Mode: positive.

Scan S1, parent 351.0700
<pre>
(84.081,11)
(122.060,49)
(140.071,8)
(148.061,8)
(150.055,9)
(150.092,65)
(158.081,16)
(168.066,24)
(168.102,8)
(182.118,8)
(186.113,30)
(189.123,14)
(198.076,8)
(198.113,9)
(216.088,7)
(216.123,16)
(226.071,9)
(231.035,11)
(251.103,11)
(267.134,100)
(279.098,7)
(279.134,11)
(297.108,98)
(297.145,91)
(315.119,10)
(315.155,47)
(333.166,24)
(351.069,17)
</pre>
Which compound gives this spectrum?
Low-mass fragments fit 158.081 C7H12NO3+, 150.092 C9H12NO+, 140.071 C7H10NO2+, 122.060 C7H8NO+, 84.081 C5H10N+. RT = 21 s

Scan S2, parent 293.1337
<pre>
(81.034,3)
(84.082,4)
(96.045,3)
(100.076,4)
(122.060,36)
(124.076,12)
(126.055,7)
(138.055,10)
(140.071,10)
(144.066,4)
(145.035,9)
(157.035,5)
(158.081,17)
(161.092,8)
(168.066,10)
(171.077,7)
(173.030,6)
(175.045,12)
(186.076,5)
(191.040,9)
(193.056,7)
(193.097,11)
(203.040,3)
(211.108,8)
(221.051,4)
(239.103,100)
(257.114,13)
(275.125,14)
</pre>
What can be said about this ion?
Likely formula C11H20N2O7 ([M+H]+, ion C11H21N2O7+). Confidence 0.83. RT = 23 s.
Annotated peaks: 275.125 C11H19N2O6+ (H2O lost); 257.114 C11H17N2O5+ (2 H2O lost); 239.103 C11H15N2O4+ (3 H2O lost); 211.108 C10H15N2O3+ (CH6O4 lost); 193.097 C10H13N2O2+ (CH8O5 lost); 186.076 C8H12NO4+ (C3H9NO3 lost); 171.077 C7H11N2O3+ (C4H10O4 lost); 168.066 C8H10NO3+ (C3H11NO4 lost); 161.092 C6H13N2O3+ (C5H8O4 lost); 158.081 C7H12NO3+ (C4H9NO4 lost); 157.035 C3H9O7+ (C8H12N2 lost); 144.066 C6H10NO3+ (C5H11NO4 lost); 140.071 C7H10NO2+ (C4H11NO5 lost); 138.055 C7H8NO2+ (C4H13NO5 lost); 126.055 C6H8NO2+ (C5H13NO5 lost); 124.076 C7H10NO+ (C4H11NO6 lost); 122.060 C7H8NO+ (C4H13NO6 lost)

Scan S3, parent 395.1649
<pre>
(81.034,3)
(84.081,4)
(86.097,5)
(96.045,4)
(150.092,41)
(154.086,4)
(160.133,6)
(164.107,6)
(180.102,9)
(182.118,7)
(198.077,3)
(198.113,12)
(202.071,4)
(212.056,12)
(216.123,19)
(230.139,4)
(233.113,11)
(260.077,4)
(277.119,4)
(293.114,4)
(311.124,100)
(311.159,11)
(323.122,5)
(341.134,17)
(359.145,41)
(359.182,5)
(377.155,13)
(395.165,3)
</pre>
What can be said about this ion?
Losses from the precursor: H2O to 377.155, 2 H2O to 359.145, 3 H2O to 341.134, C6H10O5 to 233.113. Low-mass fragments fit 164.107 C10H14NO+, 150.092 C9H12NO+. RT = 24 s

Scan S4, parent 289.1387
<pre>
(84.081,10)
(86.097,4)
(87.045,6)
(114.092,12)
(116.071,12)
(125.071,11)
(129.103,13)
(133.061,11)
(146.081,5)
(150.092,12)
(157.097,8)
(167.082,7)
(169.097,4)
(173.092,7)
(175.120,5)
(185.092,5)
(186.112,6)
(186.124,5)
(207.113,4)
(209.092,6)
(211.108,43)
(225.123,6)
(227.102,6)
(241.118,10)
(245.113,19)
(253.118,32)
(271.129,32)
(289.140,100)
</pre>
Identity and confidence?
Likely formula C12H20N2O6 ([M+H]+, ion C12H21N2O6+). Confidence 0.73. RT = 24 s.
Annotated peaks: 289.140 C12H21N2O6+ (precursor); 271.129 C12H19N2O5+ (H2O lost); 253.118 C12H17N2O4+ (2 H2O lost); 245.113 C10H17N2O5+ (C2H4O lost); 241.118 C11H17N2O4+ (CH4O2 lost); 227.102 C10H15N2O4+ (C2H6O2 lost); 225.123 C11H17N2O3+ (CH2O2 + H2O lost); 211.108 C10H15N2O3+ (C2H6O3 lost); 209.092 C10H13N2O3+ (C2H8O3 lost); 207.113 C11H15N2O2+ (CH6O4 lost); 186.112 C9H16NO3+ (C3H5NO3 lost); 185.092 C8H13N2O3+ (C4H8O3 lost); 173.092 C7H13N2O3+ (C5H8O3 lost); 169.097 C8H13N2O2+ (C4H8O4 lost); 167.082 C8H11N2O2+ (C4H10O4 lost); 157.097 C7H13N2O2+ (C5H8O4 lost); 150.092 C9H12NO+ (C3H9NO5 lost); 146.081 C6H12NO3+ (C6H9NO3 lost); 133.061 C4H9N2O3+ (C8H12O3 lost); 129.103 C6H13N2O+ (C6H8O5 lost); 125.071 C6H9N2O+ (C6H12O5 lost); 116.071 C5H10NO2+ (C7H11NO4 lost); 114.092 C6H12NO+ (C6H9NO5 lost); 87.045 C4H7O2+; 86.097 C5H12N+; 84.081 C5H10N+
Ranked candidates for C12H20N2O6 [M+H]+: COC1=C(NC(C(=O)O)C(C)O)CC(O)(CO)CC1=N: 24%; something else: 76%

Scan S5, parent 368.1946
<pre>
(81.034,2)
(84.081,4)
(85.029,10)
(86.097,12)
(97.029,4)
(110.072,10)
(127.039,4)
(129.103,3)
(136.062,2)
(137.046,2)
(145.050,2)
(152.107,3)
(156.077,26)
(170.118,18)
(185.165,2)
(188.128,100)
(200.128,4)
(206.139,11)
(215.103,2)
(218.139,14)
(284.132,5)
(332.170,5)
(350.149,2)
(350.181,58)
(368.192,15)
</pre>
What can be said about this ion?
Low-mass fragments fit 170.118 C9H16NO2+, 156.077 C6H10N3O2+, 110.072 C5H8N3+, 86.097 C5H12N+, 85.029 C4H5O2+. RT = 27 s

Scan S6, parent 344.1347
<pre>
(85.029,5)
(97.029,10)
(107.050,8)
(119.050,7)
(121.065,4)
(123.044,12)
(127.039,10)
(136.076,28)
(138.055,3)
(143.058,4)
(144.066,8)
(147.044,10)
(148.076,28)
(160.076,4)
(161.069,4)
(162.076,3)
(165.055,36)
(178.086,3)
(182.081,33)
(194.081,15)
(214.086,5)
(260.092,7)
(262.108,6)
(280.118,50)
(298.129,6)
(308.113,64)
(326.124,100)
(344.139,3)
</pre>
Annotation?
Likely N-Fructosyl tyrosine, O=C(O)C(Cc1ccc(O)cc1)NCC1(O)OC(CO)C(O)C1O or a close isomer (C15H21NO8, [M+H]+). Likely class: Carboxylic acids and derivatives. Confidence 0.83. RT = 27 s.
Annotated peaks: 326.124 C15H20NO7+ (H2O lost); 308.113 C15H18NO6+ (2 H2O lost); 298.129 C14H20NO6+ (CH2O2 lost); 280.118 C14H18NO5+ (CH2O2 + H2O lost); 262.108 C14H16NO4+ (CH6O4 lost); 260.092 C14H14NO4+ (CH8O4 lost); 214.086 C13H12NO2+ (C2H10O6 lost); 194.081 C10H12NO3+ (C5H10O5 lost); 182.081 C9H12NO3+ (C6H10O5 lost); 165.055 C9H9O3+ (C6H13NO5 lost); 160.076 C10H10NO+ (C5H12O7 lost); 148.076 C9H10NO+ (C6H12O7 lost); 147.044 C9H7O2+ (C6H15NO6 lost); 144.066 C6H10NO3+; 136.076 C8H10NO+; 127.039 C6H7O3+; 123.044 C7H7O2+; 119.050 C8H7O+; 107.050 C7H7O+; 97.029 C5H5O2+; 85.029 C4H5O2+
Ranked candidates for C15H21NO8 [M+H]+: N-(1-deoxy-fructopyranos-1-yl)-tyrosine betaine, O=C(O)C(Cc1ccc(O)cc1)NCC1(O)OCC(O)C(O)C1O: 18%; N-Fructosyl tyrosine, O=C(O)C(Cc1ccc(O)cc1)NCC1(O)OC(CO)C(O)C1O: 17%; O=C(O)C(Cc1ccc(O)cc1)NCC(=O)C(O)C(O)C(O)CO: 3%; something else: 62%

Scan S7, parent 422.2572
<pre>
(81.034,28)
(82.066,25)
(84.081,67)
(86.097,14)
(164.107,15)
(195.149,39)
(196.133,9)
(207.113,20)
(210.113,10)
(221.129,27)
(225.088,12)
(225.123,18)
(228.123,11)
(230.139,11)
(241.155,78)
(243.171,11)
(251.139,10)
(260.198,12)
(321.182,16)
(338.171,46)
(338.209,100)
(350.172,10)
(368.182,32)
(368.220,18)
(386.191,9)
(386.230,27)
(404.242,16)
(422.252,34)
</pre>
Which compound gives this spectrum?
Low-mass fragments fit 86.097 C5H12N+, 84.081 C5H10N+, 82.066 C5H8N+, 81.034 C5H5O+. Commonly read as 84.081 (lysine or pipecolate immonium), though other structures fit. RT = 29 s

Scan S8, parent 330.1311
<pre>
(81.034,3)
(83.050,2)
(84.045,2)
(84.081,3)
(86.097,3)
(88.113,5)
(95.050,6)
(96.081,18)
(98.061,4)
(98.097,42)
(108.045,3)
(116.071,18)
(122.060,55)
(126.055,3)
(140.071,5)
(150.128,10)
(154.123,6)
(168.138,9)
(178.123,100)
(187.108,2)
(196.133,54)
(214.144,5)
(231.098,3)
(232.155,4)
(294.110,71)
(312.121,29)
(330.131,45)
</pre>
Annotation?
Candidate ion formulas, none certain: C13H20N3O7+ (97% of fragment height); C16H21NNaO5+ (97% of fragment height); C14H24N3O2S2+ (95% of fragment height). If right, neutral C13H19N3O7, [M+H]+. Under C13H20N3O7+: fragments: 312.121 C13H18N3O6+, 294.110 C13H16N3O5+, 214.144 C11H20NO3+, 196.133 C11H18NO2+, 178.123 C11H16NO+, 168.138 C10H18NO+, 154.123 C9H16NO+, 150.128 C10H16N+, 140.071 C7H10NO2+, 122.060 C7H8NO+, 116.071 C5H10NO2+, 98.097 C6H12N+, 96.081 C6H10N+, 95.050 C6H7O+, 88.113 C5H14N+. Losses from the precursor: H2O to 312.121, 2 H2O to 294.110. RT = 39 s

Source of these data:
Organism: Mus musculus
Instrument: Q Exactive
Preparation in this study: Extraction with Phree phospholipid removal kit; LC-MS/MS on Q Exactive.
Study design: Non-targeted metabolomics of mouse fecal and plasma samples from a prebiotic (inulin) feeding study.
This injection: treatment: inulin prebiotic; extract: Phree phospholipid removal kit; material: feces
Dataset: Plasma and Fecal Samples
Tags: metabolomics, plasma
